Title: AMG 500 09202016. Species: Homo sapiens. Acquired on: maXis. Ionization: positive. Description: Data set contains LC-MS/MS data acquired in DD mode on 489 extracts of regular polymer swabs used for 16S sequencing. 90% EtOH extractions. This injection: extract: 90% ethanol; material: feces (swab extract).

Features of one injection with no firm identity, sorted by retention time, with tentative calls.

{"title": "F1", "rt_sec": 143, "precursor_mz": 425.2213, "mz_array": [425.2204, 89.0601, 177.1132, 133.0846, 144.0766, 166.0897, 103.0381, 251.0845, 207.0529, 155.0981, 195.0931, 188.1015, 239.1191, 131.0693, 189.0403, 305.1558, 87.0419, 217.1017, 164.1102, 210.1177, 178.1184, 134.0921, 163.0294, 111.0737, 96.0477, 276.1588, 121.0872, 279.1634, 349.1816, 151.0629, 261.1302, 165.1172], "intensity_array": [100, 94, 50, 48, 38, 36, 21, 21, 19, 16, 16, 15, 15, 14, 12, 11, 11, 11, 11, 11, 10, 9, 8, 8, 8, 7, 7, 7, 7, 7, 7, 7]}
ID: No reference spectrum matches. Formula: undetermined. Fragments with one fitting formula: 144.0766 C5H10N3O2+, 103.0381 C4H7O3+.

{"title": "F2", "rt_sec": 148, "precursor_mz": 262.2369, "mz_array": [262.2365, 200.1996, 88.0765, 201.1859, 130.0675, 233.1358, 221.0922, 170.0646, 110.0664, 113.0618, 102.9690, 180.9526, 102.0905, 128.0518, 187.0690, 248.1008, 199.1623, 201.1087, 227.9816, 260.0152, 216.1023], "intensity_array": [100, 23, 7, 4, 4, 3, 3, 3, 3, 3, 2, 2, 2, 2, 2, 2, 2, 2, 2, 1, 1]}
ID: The ion is C14H32NO3+. A better scan would help confirm this.

{"title": "F3", "rt_sec": 152, "precursor_mz": 319.1634, "mz_array": [148.0750, 194.0807, 166.0827, 132.0806, 273.1579, 134.0601, 291.1743, 256.0935, 256.2347, 302.1167, 87.0442, 120.0771, 317.2597, 215.1239, 301.1493, 177.0827, 197.1037, 216.1152, 258.1158, 89.0583, 225.0676, 275.1736, 239.1097, 259.1330, 159.0873, 132.8735, 304.1298, 317.1852, 183.0850, 209.0934, 251.0795, 293.1772, 303.1865, 126.0237, 176.0750, 200.0164], "intensity_array": [100, 70, 49, 28, 26, 22, 21, 20, 17, 16, 16, 16, 15, 14, 14, 12, 12, 12, 12, 12, 11, 11, 11, 10, 10, 10, 10, 10, 9, 9, 9, 9, 9, 8, 8, 8], "label": ["C9H10NO+", "C10H12NO3+", "", "C9H10N+", "C16H21N2O2+ (CH2O2 lost)", "C8H8NO+", "", "", "", "", "C4H7O2+", "", "", "", "", "", "C10H15NO3+•", "", "", "", "", "C16H23N2O2+ (CO2 lost)", "", "", "", "", "", "", "", "", "", "", "", "", "", ""]}
ID: Ion C17H23N2O4+, likely [M+H]+ of C17H22N2O4; structure open. A better scan would help confirm this.

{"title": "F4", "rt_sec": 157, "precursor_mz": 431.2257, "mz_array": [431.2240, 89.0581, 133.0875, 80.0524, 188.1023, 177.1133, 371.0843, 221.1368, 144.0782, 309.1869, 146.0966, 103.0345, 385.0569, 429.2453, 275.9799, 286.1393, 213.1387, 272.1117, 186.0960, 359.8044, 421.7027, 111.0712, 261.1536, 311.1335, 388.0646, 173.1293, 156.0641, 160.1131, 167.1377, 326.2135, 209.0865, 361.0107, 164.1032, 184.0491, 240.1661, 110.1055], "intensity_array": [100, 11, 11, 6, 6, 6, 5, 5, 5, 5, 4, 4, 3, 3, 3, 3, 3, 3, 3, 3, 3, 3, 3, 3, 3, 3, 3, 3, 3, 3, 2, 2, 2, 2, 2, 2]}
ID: Ion formula probably C19H36NaO9+. Another ion of the same compound would help confirm this.

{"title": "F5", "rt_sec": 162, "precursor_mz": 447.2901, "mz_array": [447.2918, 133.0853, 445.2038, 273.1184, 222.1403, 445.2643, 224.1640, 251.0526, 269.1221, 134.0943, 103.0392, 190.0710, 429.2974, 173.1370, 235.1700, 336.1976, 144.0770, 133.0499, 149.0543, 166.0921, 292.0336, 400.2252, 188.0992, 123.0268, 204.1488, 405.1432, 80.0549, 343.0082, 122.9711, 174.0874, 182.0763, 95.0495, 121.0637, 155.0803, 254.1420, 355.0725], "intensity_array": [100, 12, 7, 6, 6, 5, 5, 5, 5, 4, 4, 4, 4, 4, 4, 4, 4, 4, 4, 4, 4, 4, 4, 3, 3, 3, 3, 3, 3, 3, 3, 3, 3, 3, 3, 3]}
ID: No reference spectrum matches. Formula: undetermined. Fragments with one fitting formula: 133.0853 C6H13O3+, 133.0499 C6H5N4+. Often a marker: 133.0853 (polyethylene glycol unit); isomers are possible.

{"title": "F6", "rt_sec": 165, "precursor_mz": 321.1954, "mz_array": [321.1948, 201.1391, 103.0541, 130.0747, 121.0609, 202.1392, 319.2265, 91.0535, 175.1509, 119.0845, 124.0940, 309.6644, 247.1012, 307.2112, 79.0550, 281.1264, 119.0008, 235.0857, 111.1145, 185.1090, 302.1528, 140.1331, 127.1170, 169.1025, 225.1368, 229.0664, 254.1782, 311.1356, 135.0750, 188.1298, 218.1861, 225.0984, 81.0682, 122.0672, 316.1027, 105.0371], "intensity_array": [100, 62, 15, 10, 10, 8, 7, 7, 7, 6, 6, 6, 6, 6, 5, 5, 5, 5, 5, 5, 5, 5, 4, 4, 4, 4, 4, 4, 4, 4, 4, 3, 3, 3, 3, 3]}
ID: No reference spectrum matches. Formula: undetermined. Fragments with one fitting formula: 103.0541 C8H7+, 91.0535 C7H7+.

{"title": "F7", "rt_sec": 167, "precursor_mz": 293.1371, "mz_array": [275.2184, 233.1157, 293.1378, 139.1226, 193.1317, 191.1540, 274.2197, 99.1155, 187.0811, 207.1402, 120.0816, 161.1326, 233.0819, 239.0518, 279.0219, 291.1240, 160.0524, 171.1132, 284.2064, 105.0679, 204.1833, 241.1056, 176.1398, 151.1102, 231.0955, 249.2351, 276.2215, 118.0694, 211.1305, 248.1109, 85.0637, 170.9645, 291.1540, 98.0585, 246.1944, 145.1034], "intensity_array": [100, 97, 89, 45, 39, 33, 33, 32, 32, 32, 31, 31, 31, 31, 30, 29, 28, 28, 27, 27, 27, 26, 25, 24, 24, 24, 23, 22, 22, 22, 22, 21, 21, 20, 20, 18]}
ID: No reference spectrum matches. Formula: undetermined. Precursor loses C2H4O2 to 233.1157. Fragments with one fitting formula: 139.1226 C8H15N2+.

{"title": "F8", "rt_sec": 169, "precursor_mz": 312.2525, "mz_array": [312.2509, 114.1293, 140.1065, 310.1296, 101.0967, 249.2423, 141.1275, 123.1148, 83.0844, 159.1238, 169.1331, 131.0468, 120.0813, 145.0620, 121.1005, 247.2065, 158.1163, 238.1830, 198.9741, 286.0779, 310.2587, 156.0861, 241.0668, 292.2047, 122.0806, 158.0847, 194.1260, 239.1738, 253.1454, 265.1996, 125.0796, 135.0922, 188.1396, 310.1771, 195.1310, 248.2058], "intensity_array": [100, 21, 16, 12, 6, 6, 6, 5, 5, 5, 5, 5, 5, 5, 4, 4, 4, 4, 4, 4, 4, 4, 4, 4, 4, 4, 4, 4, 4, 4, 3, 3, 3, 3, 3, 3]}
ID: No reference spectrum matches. Formula: undetermined. Fragments with one fitting formula: 140.1065 C8H14NO+, 122.0806 C4H12NO3+, 121.1005 C9H13+.

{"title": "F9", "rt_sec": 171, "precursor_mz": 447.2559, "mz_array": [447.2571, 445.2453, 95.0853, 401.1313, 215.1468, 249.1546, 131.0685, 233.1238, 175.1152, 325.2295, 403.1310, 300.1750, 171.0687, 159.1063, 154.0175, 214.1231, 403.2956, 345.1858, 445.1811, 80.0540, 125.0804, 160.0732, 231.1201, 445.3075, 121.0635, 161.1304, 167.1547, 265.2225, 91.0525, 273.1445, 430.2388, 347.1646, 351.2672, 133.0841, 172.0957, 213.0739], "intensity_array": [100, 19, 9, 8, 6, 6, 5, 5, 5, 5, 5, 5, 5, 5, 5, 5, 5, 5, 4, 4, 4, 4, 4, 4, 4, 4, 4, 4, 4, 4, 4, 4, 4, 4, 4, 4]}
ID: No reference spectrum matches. Formula: undetermined. Fragments with one fitting formula: 95.0853 C7H11+.

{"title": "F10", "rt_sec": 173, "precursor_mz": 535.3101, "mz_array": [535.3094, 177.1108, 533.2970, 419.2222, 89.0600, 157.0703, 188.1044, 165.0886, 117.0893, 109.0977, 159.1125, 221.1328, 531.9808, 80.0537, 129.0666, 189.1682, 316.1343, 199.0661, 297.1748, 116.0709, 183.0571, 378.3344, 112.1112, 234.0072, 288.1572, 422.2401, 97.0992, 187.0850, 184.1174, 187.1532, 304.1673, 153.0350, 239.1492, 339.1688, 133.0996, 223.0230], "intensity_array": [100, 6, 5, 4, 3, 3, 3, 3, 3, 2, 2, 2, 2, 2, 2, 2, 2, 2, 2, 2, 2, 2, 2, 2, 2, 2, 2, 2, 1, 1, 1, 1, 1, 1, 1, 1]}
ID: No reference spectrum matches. Formula: undetermined. Fragments with one fitting formula: 159.1125 C7H15N2O2+, 112.1112 C7H14N+.

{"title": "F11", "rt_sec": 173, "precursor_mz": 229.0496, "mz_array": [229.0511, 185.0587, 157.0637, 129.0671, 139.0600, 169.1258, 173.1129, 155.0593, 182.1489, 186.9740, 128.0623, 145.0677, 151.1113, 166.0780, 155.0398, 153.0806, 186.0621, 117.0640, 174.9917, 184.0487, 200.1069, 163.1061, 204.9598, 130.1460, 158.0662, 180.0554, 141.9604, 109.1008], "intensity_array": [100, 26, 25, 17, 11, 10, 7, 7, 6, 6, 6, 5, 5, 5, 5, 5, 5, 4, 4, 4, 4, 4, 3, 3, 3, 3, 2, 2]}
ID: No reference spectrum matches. Formula: undetermined. Precursor loses CO2 to 185.0587.

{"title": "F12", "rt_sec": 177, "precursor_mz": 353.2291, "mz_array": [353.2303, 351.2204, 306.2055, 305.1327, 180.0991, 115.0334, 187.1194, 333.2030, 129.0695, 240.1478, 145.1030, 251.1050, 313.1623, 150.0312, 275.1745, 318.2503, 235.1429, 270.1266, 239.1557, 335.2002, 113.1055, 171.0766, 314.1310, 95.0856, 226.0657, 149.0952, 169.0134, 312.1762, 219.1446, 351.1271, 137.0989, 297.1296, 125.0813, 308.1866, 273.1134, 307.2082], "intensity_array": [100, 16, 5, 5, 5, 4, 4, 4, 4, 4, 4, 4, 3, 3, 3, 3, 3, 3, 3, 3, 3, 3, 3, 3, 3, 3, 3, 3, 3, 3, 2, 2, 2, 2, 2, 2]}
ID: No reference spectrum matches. Formula: undetermined. Fragments with one fitting formula: 149.0952 C10H13O+, 129.0695 C10H9+, 125.0813 C5H9N4+, 95.0856 C7H11+.

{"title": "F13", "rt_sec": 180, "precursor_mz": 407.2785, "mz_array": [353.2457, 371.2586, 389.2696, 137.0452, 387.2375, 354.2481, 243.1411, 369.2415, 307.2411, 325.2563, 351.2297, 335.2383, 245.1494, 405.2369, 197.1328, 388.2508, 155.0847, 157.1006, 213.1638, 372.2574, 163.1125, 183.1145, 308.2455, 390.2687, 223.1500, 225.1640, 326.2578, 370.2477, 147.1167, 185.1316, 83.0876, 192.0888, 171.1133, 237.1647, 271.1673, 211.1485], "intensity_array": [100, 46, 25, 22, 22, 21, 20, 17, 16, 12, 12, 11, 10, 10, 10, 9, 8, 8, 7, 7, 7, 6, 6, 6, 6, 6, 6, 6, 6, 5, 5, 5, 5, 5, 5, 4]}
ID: The ion is C24H39O5+. A better scan would help confirm this.

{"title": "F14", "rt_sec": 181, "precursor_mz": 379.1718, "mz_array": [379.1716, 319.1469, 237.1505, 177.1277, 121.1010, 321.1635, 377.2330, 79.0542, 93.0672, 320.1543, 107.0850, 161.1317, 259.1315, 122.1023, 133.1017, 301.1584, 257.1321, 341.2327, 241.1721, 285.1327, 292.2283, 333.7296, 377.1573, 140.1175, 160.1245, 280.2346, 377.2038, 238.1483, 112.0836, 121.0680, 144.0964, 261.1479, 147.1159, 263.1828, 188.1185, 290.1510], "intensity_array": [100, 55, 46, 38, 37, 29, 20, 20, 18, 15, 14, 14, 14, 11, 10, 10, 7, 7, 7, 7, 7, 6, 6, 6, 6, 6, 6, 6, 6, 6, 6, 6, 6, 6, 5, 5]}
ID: Ion formula probably C18H28NaO7+. A better scan would help confirm this.

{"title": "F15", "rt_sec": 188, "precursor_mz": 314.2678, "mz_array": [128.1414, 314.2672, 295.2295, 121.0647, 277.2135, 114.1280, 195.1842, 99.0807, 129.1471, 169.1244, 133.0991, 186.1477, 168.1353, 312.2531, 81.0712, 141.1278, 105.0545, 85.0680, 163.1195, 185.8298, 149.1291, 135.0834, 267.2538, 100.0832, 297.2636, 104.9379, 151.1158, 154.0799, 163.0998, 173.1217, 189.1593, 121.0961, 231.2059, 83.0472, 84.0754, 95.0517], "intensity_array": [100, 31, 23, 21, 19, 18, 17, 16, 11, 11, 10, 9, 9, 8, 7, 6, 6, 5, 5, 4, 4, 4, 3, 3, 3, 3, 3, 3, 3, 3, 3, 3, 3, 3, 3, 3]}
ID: The ion is C18H36NO3+. A better scan would help confirm this. Much of the strong signal is not assigned to this ion.

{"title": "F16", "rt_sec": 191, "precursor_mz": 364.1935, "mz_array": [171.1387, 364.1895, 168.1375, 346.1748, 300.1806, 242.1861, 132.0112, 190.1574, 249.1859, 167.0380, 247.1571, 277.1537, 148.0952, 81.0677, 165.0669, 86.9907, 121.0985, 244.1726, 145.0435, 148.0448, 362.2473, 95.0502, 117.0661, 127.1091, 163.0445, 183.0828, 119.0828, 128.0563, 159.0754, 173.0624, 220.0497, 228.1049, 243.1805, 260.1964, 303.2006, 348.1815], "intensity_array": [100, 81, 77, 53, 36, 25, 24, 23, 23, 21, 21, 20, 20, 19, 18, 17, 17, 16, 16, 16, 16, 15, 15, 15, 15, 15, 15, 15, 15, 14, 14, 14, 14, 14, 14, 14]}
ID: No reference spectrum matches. Formula: undetermined. Fragments with one fitting formula: 168.1375 C10H18NO+, 159.0754 C6H11N2O3+.
